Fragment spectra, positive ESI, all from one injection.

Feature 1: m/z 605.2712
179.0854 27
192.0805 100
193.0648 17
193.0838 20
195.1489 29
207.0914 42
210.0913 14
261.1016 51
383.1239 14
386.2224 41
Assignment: [M+H]+ of C31H36N6O7; best candidate, uncertain: CCCCC1=NC2(CCCC2)C(=O)N1Cc1ccc(-c2ccccc2-c2nnn(C3OC(C(=O)O)C(O)C(O)C3O)n2)cc1. Class: Benzene and substituted derivatives. Estimated probability 0.66. Retention 3.7 min.
Candidates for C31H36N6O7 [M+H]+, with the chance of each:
  CCCCC1=NC2(CCCC2)C(=O)N1Cc1ccc(-c2ccccc2-c2nnn(C3OC(C(=O)O)C(O)C(O)C3O)n2)cc1, p=66%
  not listed, p=34%

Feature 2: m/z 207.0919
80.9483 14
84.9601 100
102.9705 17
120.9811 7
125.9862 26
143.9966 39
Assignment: Probably not a sample metabolite as such: calcium adduct ion, CaC8H15N4+. Estimated probability 0.71. Retention 3.9 min.

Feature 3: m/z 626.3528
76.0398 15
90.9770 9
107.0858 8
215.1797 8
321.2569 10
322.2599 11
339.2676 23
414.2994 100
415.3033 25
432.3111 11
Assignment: Ion C32H52NO11+, likely [M+H]+ of C32H51NO11; structure open. Class: Steroids and steroid derivatives. Estimated probability 0.89. Retention 3.9 min.
Candidates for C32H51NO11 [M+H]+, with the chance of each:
  Glycochenodeoxycholic acid 3-glucuronide, CC(CCC(=O)NCC(=O)O)C1CCC2C3C(O)CC4CC(OC5OC(C(=O)O)C(O)C(O)C5O)CCC4(C)C3CCC12C, p=24%
  CC(CCC(=O)NCC(=O)O)C1CCC2C3CCC4CC(OC5OC(C(=O)O)C(O)C(O)C5O)CCC4(C)C3CC(O)C12C (in silico), p=11%
  not listed, p=65%

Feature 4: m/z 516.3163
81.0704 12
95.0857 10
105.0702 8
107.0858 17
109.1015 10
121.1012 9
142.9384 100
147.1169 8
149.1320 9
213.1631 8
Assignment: Fragments with one fitting formula: 107.0858 C8H11+, 95.0857 C7H11+, 81.0704 C6H9+. No confident formula. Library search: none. Retention 4.0 min.

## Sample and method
Sample origin: Homo sapiens
Instrument: Q Exactive
Study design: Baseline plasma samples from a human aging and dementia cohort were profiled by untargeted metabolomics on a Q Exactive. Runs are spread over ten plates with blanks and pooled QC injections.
Material: blood plasma
Study: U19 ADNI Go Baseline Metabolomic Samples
Tags: plasma
Accession: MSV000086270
